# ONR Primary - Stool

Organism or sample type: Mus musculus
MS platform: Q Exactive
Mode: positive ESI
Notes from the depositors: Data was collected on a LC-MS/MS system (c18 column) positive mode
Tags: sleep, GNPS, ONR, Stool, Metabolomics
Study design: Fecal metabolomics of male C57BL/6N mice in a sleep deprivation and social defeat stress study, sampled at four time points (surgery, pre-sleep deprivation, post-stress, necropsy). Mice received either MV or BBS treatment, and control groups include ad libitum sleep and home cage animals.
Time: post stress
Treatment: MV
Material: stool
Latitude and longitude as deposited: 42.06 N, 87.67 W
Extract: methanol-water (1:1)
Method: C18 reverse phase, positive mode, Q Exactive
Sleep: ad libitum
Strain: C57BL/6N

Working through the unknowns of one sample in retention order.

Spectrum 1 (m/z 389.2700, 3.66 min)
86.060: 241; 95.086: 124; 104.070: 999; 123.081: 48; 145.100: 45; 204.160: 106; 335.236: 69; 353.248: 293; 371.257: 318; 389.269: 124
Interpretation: Tentative composition C24H37O4+. A better scan would help confirm this. Some main peaks are unassigned, so the spectrum may be mixed.

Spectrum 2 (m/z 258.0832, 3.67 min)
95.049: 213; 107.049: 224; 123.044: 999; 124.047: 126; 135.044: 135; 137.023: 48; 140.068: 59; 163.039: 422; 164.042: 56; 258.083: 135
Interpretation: Small ions: 123.044 C7H7O2+, 107.049 C7H7O+, 95.049 C6H7O+.

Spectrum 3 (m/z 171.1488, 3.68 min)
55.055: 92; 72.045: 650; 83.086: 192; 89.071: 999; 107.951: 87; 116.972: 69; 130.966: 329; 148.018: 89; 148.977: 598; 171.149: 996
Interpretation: Tentatively 3-Cyclohexyl-1,1-dimethylurea, CN(C)C(=O)NC1CCCCC1 (C9H18N2O, [M+H]+). (p = 0.59).
Candidates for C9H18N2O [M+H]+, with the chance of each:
- 59% 3-Cyclohexyl-1,1-dimethylurea, CN(C)C(=O)NC1CCCCC1
- 41% other
Peaks:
- 55.055: C4H7+
- 72.045: C3H6NO+
- 83.086: C6H11+
- 89.071: C3H9N2O+
- 171.149: precursor

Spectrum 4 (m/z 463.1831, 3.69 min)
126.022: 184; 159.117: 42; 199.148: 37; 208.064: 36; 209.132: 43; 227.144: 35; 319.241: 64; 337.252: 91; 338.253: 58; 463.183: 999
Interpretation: [M+Na]+ of C24H28N2O6, probably Diferuloyl putrescine, COc1cc(C=CC(=O)NCCCCNC(=O)C=Cc2ccc(O)c(OC)c2)ccc1O. Class: Cinnamic acids and derivatives. This ion alone may not settle the call. (p = 0.89).
Peaks:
- 159.117: C12H15+
- 199.148: C15H19+
- 208.064: C13H8N2O+•
- 209.132: C16H17+
- 463.183: precursor

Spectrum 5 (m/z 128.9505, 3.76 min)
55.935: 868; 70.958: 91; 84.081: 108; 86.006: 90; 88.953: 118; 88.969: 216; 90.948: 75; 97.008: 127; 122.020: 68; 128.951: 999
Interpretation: Reads as inorganic or metal-containing ion. (p = 0.80)

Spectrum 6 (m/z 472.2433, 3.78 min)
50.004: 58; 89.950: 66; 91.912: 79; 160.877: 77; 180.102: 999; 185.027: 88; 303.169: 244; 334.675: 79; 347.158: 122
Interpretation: Tentative composition C25H34N3O6+. (p = 0.58).
Peaks:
- 180.102: C10H14NO2+
- 303.169: C17H23N2O3+

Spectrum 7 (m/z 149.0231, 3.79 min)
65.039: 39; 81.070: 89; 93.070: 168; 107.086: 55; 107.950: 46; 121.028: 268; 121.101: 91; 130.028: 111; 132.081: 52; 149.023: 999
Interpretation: Ion formula C8H5O3+; adduct and structure open.

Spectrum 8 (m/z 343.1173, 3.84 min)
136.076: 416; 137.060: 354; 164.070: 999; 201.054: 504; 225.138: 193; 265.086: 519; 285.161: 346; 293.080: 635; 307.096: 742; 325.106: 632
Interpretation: Tentative composition C19H19O6+. (p = 0.78).
Peaks:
- 137.060: C8H9O2+
- 201.054: C12H9O3+
- 265.086: C17H13O3+
- 293.080: C18H13O4+
- 307.096: C19H15O4+
- 325.106: C19H17O5+

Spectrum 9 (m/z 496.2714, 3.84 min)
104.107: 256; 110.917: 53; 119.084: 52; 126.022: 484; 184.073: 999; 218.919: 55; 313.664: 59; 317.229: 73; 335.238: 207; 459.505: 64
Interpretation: Ranked ion formulas (unconfirmed): C26H42NO6S+ 0.61. If right, neutral C26H41NO6S, [M+H]+. If C26H42NO6S+: main product ions: 335.238 C24H31O+, 317.229 C21H33S+, 126.022 C2H8NO3S+, 104.107 C5H14NO+.

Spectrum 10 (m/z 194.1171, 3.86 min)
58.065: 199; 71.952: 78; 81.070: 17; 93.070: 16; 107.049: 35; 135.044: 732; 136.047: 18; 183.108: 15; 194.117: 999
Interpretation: Tentatively (4-carboxyphenyl)methyl-trimethylazanium, C[N+](C)(C)Cc1ccc(C(=O)O)cc1 or a related isomer (C11H16NO2, [M]+). (p = 0.52).
Candidates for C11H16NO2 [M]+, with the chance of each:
- 49% (4-carboxyphenyl)methyl-trimethylazanium, C[N+](C)(C)Cc1ccc(C(=O)O)cc1
- 6% (3-carboxyphenyl)methyl-trimethylazanium, C[N+](C)(C)Cc1cccc(C(=O)O)c1
- 45% other
Peaks:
- 58.065: C3H8N+
- 107.049: C7H7O+
- 135.044: C8H7O2+
- 194.117: precursor

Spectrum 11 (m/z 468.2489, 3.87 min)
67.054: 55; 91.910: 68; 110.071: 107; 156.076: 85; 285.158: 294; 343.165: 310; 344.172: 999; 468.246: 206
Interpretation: Ranked ion formulas (unconfirmed): C26H34N3O5+ 0.75. If right, neutral C26H33N3O5, [M+H]+. If C26H34N3O5+: assigned ions: 343.165 C19H23N2O4+, 285.158 C17H21N2O2+, 156.076 C6H10N3O2+, 110.071 C5H8N3+, 67.054 C5H7+.

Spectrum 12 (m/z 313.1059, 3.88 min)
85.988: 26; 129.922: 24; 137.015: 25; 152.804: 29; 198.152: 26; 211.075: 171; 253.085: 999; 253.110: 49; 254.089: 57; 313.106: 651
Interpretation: Tentative composition C18H17O5+. This ion alone may not settle the call. (p = 0.69).
Peaks:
- 211.075: C14H11O2+
- 253.085: C16H13O3+
- 313.106: precursor

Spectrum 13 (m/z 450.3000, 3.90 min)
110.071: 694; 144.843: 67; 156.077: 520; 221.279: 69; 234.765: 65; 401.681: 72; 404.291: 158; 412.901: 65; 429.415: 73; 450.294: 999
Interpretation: Small ions: 156.077 C6H10N3O2+, 110.071 C5H8N3+. Often a marker: 110.071 (histidine immonium); isomers are possible.

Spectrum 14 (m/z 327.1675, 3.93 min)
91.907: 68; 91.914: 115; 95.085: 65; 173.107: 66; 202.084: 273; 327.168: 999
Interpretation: Likely formula C17H24N2O3 ([M+Na]+, ion C17H24N2NaO3+). (p = 0.70).
Peaks:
- 95.085: C7H11+
- 173.107: C11H13N2+
- 202.084: C10H13NNaO2+
- 327.168: precursor

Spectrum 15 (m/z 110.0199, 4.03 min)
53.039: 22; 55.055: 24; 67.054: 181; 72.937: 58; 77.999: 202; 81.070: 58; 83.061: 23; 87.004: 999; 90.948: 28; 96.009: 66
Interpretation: Not annotated.

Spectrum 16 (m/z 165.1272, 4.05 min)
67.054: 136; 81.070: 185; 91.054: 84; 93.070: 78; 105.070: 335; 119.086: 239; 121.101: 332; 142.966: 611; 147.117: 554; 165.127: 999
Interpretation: Mass differences fit H2O to 147.117, C2H6O to 119.086. Small ions: 147.117 C11H15+, 121.101 C9H13+, 119.086 C9H11+, 105.070 C8H9+, 93.070 C7H9+, 91.054 C7H7+, 81.070 C6H9+, 67.054 C5H7+.

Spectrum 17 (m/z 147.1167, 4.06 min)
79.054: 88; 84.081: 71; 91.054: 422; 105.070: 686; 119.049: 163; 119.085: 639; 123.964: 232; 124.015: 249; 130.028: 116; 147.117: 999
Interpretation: Mass differences fit C2H4 to 119.085, C3H6 to 105.070, C4H8 to 91.054, C5H8 to 79.054. Small ions: 119.085 C9H11+, 105.070 C8H9+, 91.054 C7H7+, 79.054 C6H7+. Often a marker: 91.054 (benzyl or tropylium); isomers are possible.

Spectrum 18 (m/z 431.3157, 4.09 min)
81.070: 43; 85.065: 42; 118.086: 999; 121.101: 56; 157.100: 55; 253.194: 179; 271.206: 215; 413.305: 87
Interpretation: Tentative composition C27H43O4+. A better scan would help confirm this. Some main peaks are unassigned, so the spectrum may be mixed.

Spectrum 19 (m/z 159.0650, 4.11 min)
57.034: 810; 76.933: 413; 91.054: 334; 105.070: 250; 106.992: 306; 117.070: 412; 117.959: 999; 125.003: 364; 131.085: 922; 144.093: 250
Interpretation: Tentative composition C7H11O4+. A better scan would help confirm this.

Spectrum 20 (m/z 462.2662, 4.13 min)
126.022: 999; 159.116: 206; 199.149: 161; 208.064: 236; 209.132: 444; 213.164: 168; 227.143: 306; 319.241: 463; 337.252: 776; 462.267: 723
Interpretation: Tentative composition C26H40NO4S+. (p = 0.64).
Peaks:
- 126.022: C2H8NO3S+
- 159.116: C12H15+
- 199.149: C15H19+
- 208.064: C7H14NO4S+
- 209.132: C16H17+
- 213.164: C16H21+
- 227.143: C16H19O+
- 319.241: C24H31+
- 337.252: C24H33O+
- 462.267: precursor

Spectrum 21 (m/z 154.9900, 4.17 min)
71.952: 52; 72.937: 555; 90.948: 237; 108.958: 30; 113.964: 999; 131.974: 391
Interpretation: Reads as inorganic or metal-containing ion. (p = 0.80)

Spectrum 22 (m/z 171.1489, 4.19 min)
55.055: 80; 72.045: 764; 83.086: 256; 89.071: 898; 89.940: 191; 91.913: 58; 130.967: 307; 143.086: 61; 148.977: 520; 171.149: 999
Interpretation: Tentatively 3-Cyclohexyl-1,1-dimethylurea, CN(C)C(=O)NC1CCCCC1 (C9H18N2O, [M+H]+). (p = 0.59).
Candidates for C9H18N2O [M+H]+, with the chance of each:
- 59% 3-Cyclohexyl-1,1-dimethylurea, CN(C)C(=O)NC1CCCCC1
- 41% other
Peaks:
- 55.055: C4H7+
- 72.045: C3H6NO+
- 83.086: C6H11+
- 89.071: C3H9N2O+
- 171.149: precursor

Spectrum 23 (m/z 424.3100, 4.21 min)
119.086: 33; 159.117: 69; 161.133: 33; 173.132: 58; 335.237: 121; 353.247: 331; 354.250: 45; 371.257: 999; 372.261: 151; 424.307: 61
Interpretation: Small ions: 173.132 C13H17+, 159.117 C12H15+.

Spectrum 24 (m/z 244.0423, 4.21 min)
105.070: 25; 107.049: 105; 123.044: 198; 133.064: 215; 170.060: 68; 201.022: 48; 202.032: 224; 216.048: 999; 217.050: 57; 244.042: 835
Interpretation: Tentative composition C13H10NO2S+. (p = 0.78).
Peaks:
- 107.049: C7H7O+
- 123.044: C7H7O2+
- 170.060: C11H8NO+
- 202.032: C11H8NOS+
- 216.048: C12H10NOS+
- 244.042: precursor

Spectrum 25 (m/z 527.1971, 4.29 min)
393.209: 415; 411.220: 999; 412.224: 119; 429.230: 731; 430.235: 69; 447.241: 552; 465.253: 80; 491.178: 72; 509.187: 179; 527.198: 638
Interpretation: Mass differences fit H2O to 509.187, SO3 to 447.241.

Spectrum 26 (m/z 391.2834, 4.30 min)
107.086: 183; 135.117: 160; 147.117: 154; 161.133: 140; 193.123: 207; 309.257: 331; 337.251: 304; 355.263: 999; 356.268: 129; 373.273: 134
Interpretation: Likely formula C24H38O4 ([M+H]+, ion C24H39O4+). Class: Steroids and steroid derivatives. (p = 0.89).
Candidates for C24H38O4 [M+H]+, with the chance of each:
- 30% Apocholic acid, CC(CCC(=O)O)C1CCC2=C3CCC4CC(O)CCC4(C)C3CC(O)C21C
- 8% CC(CCC(=O)O)C1CCC2C3CCC4CCCCC4(C)C3C(=O)C(O)C12C
- 6% 3beta-Hydroxy-11-oxo-5beta-cholan-24-oic Acid, CC(CCC(=O)O)C1CCC2C3CCC4CC(O)CCC4(C)C3C(=O)CC12C
- 4% 3a,7k-chenodeoxy-cholic-acid, CC(CCC(=O)O)C1CCC2C3C(=O)CC4CC(O)CCC4(C)C3CCC12C
- 52% other
Peaks:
- 107.086: C8H11+
- 135.117: C10H15+
- 147.117: C11H15+
- 161.133: C12H17+
- 193.123: C12H17O2+
- 309.257: C23H33+
- 337.251: C24H33O+
- 355.263: C24H35O2+
- 373.273: C24H37O3+

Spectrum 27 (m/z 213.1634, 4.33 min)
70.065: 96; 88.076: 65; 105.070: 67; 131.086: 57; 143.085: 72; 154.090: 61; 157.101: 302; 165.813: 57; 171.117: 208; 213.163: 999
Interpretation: Mass differences fit C3H6 to 171.117, C4H8 to 157.101, C3H9N to 154.090. Small ions: 171.117 C13H15+, 157.101 C12H13+, 143.085 C11H11+, 131.086 C10H11+, 105.070 C8H9+.

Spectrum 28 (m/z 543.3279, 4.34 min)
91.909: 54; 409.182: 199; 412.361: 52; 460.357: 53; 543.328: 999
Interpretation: Tentative composition C30H48NaO7+. A better scan would help confirm this.

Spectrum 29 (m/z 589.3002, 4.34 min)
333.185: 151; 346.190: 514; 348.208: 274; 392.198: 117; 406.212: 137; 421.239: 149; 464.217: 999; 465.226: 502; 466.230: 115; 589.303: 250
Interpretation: Likely formula C33H40N4O6 ([M+H]+, ion C33H41N4O6+). Class: Tetrapyrroles and derivatives. (p = 0.84).
Candidates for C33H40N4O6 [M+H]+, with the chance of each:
- 13% CC=C1C(=CC2=NC(=Cc3[nH]c(CC4NC(=O)C(CC)=C4C)c(C)c3CCC(=O)O)C(CCC(=O)O)=C2C)NC(=O)C1C (in silico)
- 87% other
Peaks:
- 333.185: C23H25O2+
- 346.190: C22H24N3O+
- 406.212: C24H28N3O3+
- 421.239: C28H29N4+
- 464.217: C26H30N3O5+
- 465.226: C28H33O6+
- 589.303: precursor

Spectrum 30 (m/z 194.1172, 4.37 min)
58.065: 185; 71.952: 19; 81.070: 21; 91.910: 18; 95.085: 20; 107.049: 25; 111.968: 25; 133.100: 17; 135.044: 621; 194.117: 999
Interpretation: Tentatively (4-carboxyphenyl)methyl-trimethylazanium, C[N+](C)(C)Cc1ccc(C(=O)O)cc1 or a related isomer (C11H16NO2, [M]+). (p = 0.52).
Candidates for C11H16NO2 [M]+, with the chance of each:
- 50% (4-carboxyphenyl)methyl-trimethylazanium, C[N+](C)(C)Cc1ccc(C(=O)O)cc1
- 6% (3-carboxyphenyl)methyl-trimethylazanium, C[N+](C)(C)Cc1cccc(C(=O)O)c1
- 44% other
Peaks:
- 58.065: C3H8N+
- 135.044: C8H7O2+
- 194.117: precursor

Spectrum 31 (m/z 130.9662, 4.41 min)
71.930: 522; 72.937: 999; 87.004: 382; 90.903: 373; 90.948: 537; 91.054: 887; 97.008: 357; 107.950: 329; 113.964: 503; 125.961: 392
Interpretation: Reads as inorganic or metal-containing ion. (p = 0.80)

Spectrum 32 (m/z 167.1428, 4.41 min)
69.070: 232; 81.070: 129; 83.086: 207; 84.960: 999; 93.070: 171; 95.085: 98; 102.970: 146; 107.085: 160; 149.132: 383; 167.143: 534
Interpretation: Ion formula C11H19O+; adduct and structure open. (p = 1.00).
Peaks:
- 69.070: C5H9+
- 81.070: C6H9+
- 83.086: C6H11+
- 93.070: C7H9+
- 95.085: C7H11+
- 107.085: C8H11+
- 149.132: C11H17+
- 167.143: precursor

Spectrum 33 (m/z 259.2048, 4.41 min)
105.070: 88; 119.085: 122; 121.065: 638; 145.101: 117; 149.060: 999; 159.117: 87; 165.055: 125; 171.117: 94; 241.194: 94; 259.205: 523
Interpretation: Tentative composition C18H27O+.

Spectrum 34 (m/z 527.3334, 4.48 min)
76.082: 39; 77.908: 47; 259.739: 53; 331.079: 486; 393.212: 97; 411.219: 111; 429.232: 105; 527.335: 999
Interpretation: Tentative composition C30H48NaO6+. A better scan would help confirm this.
